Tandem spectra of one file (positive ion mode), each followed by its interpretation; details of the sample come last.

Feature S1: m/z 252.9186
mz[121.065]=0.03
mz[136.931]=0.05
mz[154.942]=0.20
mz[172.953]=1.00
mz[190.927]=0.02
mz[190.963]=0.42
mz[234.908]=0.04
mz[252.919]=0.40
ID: Likely inorganic or metal-containing ion. Estimated probability 0.80. Retention time: 4.2 min.

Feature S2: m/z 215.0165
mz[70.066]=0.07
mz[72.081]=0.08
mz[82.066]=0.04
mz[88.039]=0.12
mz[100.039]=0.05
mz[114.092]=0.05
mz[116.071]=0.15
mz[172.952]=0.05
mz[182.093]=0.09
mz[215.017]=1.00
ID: Likely inorganic or metal-containing ion. A better scan would help confirm this. Estimated probability 0.78. Retention time: 4.3 min.

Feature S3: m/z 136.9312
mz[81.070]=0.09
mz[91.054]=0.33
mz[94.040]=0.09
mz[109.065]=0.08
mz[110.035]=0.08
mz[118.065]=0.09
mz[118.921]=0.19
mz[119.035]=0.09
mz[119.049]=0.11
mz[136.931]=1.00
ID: Precursor loses H2O to 118.921. No formula scored well. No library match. Retention time: 4.3 min.

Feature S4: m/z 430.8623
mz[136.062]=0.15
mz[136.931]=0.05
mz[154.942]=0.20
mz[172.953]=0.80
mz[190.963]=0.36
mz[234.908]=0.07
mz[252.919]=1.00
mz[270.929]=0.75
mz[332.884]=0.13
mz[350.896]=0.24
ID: Likely inorganic or metal-containing ion. Estimated probability 0.80. Retention time: 4.4 min.

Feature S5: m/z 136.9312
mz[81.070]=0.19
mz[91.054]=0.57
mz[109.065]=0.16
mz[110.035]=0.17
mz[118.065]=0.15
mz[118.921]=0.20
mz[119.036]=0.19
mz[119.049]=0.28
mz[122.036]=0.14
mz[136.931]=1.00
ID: Precursor loses H2O to 118.921. No formula scored well. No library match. Retention time: 4.5 min.

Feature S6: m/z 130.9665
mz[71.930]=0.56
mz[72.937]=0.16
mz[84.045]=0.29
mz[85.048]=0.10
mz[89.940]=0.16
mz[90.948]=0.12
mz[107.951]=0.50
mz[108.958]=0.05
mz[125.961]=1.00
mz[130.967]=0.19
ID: Likely inorganic or metal-containing ion. Estimated probability 0.80. Retention time: 4.5 min.

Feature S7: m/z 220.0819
mz[84.045]=0.06 [C4H6NO+ (loss of C4H8O5)]
mz[86.060]=0.24 [C4H8NO+ (loss of C4H6O5)]
mz[114.055]=0.09 [C5H8NO2+ (loss of C3H6O4)]
mz[128.071]=0.21 [C6H10NO2+ (loss of C2H4O4)]
mz[132.066]=1.00 [C5H10NO3+ (loss of C3H4O3)]
mz[146.060]=0.10
mz[174.076]=0.06 [C7H12NO4+ (loss of CH2O2)]
mz[192.066]=0.06
mz[202.071]=0.06 [C8H12NO5+ (loss of H2O)]
mz[220.082]=0.06 [precursor]
ID: Likely 2-(1-carboxyethylamino)pentanedioic acid, CC(NC(CCC(=O)O)C(=O)O)C(=O)O (C8H13NO6, [M+H]+). Estimated probability 0.75. Retention time: 4.5 min.
Candidates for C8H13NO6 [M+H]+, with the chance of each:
  2-(1-carboxyethylamino)pentanedioic acid, CC(NC(CCC(=O)O)C(=O)O)C(=O)O, p=0.75
  2-(1-carboxypropan-2-ylamino)butanedioic acid, CC(CC(=O)O)NC(CC(=O)O)C(=O)O, p=0.04
  none of these, p=0.21

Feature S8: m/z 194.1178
mz[107.049]=0.11 [C7H7O+ (loss of C4H9NO)]
mz[121.065]=0.05 [C8H9O+ (loss of C3H7NO)]
mz[135.044]=0.95 [C8H7O2+ (loss of C3H9N)]
mz[136.076]=0.07 [C8H10NO+ (loss of C3H6O)]
mz[148.076]=0.03
mz[166.086]=0.03
mz[170.914]=0.08
mz[184.956]=0.03
mz[188.925]=0.39
mz[194.118]=1.00 [precursor]
ID: Tentatively (4-carboxyphenyl)methyl-trimethylazanium, C[N+](C)(C)Cc1ccc(C(=O)O)cc1 (C11H16NO2, [M]+). Estimated probability 0.54. Retention time: 4.5 min.
Candidates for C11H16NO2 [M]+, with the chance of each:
  (4-carboxyphenyl)methyl-trimethylazanium, C[N+](C)(C)Cc1ccc(C(=O)O)cc1, p=0.54
  (3-carboxyphenyl)methyl-trimethylazanium, C[N+](C)(C)Cc1cccc(C(=O)O)c1, p=0.03
  none of these, p=0.43

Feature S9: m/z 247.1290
mz[72.081]=1.00 [C4H10N+ valine immonium]
mz[84.045]=0.61 [C4H6NO+ (loss of C6H13NO4)]
mz[118.086]=0.64 [C5H12NO2+ (*NC(C(=O)O)C(C)C)]
mz[130.050]=0.16 [C5H8NO3+ (*C(=O)CCC(N)C(=O)O)]
mz[156.102]=0.07 [C8H14NO2+ (loss of C2H5NO3)]
mz[184.097]=0.27 [C9H14NO3+ (loss of CH5NO2)]
mz[230.103]=0.15 [C10H16NO5+ (loss of NH3)]
mz[247.129]=0.16 [precursor]
ID: Likely gamma-glutamylvaline, CC(C)C(NC(=O)CCC(N)C(=O)O)C(=O)O (C10H18N2O5, [M+H]+). Estimated probability 0.71. Retention time: 4.6 min.
Candidates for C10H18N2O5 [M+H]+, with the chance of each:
  gamma-glutamylvaline, CC(C)C(NC(=O)CCC(N)C(=O)O)C(=O)O, p=0.71
  2-amino-5-[[(1S)-1-carboxybutyl]amino]-5-oxopentanoic acid, CCCC(NC(=O)CCC(N)C(=O)O)C(=O)O, p=0.04
  none of these, p=0.25

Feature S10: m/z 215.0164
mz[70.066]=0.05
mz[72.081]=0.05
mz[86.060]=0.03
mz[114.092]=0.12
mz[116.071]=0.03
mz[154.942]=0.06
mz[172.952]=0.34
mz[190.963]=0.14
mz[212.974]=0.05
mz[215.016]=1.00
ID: Likely inorganic or metal-containing ion. Estimated probability 0.80. Retention time: 4.6 min.

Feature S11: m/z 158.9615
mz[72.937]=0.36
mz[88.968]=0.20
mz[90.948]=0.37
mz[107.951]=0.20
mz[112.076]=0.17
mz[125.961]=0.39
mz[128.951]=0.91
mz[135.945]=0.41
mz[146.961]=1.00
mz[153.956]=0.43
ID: Likely inorganic or metal-containing ion. Estimated probability 0.80. Retention time: 4.6 min.

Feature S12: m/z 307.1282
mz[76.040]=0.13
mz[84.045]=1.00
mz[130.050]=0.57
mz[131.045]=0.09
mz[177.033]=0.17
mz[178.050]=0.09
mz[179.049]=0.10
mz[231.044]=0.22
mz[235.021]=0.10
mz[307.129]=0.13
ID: Small ions: 130.050 C5H8NO3+, 84.045 C4H6NO+, 76.040 C2H6NO2+. Formula candidates: C15H19N2O5+, score 0.23. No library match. Retention time: 4.7 min.

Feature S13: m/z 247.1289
mz[72.081]=1.00 [C4H10N+ valine immonium]
mz[84.045]=0.61 [C4H6NO+ (loss of C6H13NO4)]
mz[86.096]=0.03
mz[118.086]=0.69 [C5H12NO2+ (*NC(C(=O)O)C(C)C)]
mz[130.050]=0.16 [C5H8NO3+ (*C(=O)CCC(N)C(=O)O)]
mz[156.102]=0.08 [C8H14NO2+ (loss of C2H5NO3)]
mz[184.097]=0.29 [C9H14NO3+ (loss of CH5NO2)]
mz[201.123]=0.03
mz[230.102]=0.17 [C10H16NO5+ (loss of NH3)]
mz[247.129]=0.19 [precursor]
ID: Likely gamma-glutamylvaline, CC(C)C(NC(=O)CCC(N)C(=O)O)C(=O)O (C10H18N2O5, [M+H]+). Estimated probability 0.71. Retention time: 4.7 min.
Candidates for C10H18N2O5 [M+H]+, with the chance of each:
  gamma-glutamylvaline, CC(C)C(NC(=O)CCC(N)C(=O)O)C(=O)O, p=0.71
  2-amino-5-[[(1S)-1-carboxybutyl]amino]-5-oxopentanoic acid, CCCC(NC(=O)CCC(N)C(=O)O)C(=O)O, p=0.04
  none of these, p=0.25

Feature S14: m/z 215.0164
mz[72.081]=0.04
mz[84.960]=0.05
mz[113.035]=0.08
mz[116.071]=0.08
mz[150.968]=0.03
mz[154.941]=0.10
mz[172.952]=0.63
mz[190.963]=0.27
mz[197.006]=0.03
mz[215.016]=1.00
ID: Likely inorganic or metal-containing ion. Estimated probability 0.80. Retention time: 4.8 min.

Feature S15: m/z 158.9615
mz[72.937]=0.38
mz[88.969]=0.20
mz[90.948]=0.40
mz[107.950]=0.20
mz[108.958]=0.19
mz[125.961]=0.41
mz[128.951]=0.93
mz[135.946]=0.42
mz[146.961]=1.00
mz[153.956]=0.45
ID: Likely inorganic or metal-containing ion. Estimated probability 0.80. Retention time: 4.8 min.

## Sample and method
Species: Solanum lycopersicum
MS platform: Q Exactive
Preparation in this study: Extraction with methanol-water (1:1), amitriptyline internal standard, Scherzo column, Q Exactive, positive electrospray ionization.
This injection: material: Leaves; extract: methanol-water (1:1); method: Scherzo column, positive ESI, Q Exactive
Study: Tomato Endophyte Positive Mode
